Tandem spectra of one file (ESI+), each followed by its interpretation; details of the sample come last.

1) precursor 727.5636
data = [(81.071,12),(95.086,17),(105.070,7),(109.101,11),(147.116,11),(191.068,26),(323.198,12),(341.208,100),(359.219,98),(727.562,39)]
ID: Tentative composition C47H76NaO4+. Eluted at 21.3 min.

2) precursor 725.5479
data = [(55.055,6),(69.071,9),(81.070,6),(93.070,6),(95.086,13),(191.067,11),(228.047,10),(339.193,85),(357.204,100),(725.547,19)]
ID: By mass alone: 95.086 C7H11+, 93.070 C7H9+, 81.070 C6H9+, 69.071 C5H9+. Formula: undetermined. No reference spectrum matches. Eluted at 21.5 min.

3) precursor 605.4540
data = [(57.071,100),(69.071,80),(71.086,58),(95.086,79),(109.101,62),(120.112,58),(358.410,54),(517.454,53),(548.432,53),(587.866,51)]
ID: Tentative composition C33H66O7P+. Estimated probability 0.57. Eluted at 21.2 min.
Annotated peaks: 57.071 = C4H9+; 69.071 = C5H9+; 71.086 = C5H11+; 95.086 = C7H11+; 109.101 = C8H13+
Chance of each structure for C33H65O7P [M+H]+: 0.26 [(2R)-2,3-di(tetradecanoyloxy)propoxy]-ethylphosphinic acid, CCCCCCCCCCCCCC(=O)OCC(COP(=O)(O)CC)OC(=O)CCCCCCCCCCCCC; 0.74 none of these

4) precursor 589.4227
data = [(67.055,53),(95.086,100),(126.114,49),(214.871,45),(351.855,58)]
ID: Tentatively the lipid PA 29:0 (C32H63O8P, [M+H-H2O]+). This scan alone may not settle the call. Estimated probability 0.66. Eluted at 21.3 min.
Annotated peaks: 67.055 = C5H7+; 95.086 = C7H11+

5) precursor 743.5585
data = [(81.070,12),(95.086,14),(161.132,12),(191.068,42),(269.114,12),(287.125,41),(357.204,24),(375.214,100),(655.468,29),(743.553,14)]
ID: Tentative composition C47H76NaO5+. Eluted at 21.3 min.

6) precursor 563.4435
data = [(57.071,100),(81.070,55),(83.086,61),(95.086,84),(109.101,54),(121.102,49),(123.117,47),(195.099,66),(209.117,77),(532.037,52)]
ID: Likely formula C36H60O3 ([M+Na]+, ion C36H60NaO3+). Class: Steroids and steroid derivatives. This scan alone may not settle the call. Estimated probability 0.73. Eluted at 21.4 min.
Annotated peaks: 57.071 = C4H9+; 81.070 = C6H9+; 83.086 = C6H11+; 95.086 = C7H11+; 109.101 = C8H13+; 121.102 = C9H13+; 123.117 = C9H15+
Chance of each structure for C36H60O3 [M+Na]+: 0.12 CC(=O)CCCCCCC(=O)OC1CCC2(C)C(=CCC3C2CCC2(C)C(C(C)CCCC(C)C)CCC32)C1; 0.11 CC(C)CCCC(C)C1CCC2C3CC=C4CC(OC(=O)CCCCCCCC=O)CCC4(C)C3CCC12C; 0.77 none of these

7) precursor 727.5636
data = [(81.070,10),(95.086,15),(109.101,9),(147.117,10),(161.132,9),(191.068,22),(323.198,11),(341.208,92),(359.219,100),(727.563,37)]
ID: Tentative composition C47H76NaO4+. Eluted at 21.4 min.

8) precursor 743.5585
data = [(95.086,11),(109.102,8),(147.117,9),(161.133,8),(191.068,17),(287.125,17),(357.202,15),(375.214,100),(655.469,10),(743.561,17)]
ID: Tentative composition C47H76NaO5+. Eluted at 21.4 min.

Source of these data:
Organism or sample type: Homo sapiens
Acquired on: Q Exactive Plus
Run details: material: blood plasma; clinical group: lean, no diabetes; extract: MTBE/methanol
Project: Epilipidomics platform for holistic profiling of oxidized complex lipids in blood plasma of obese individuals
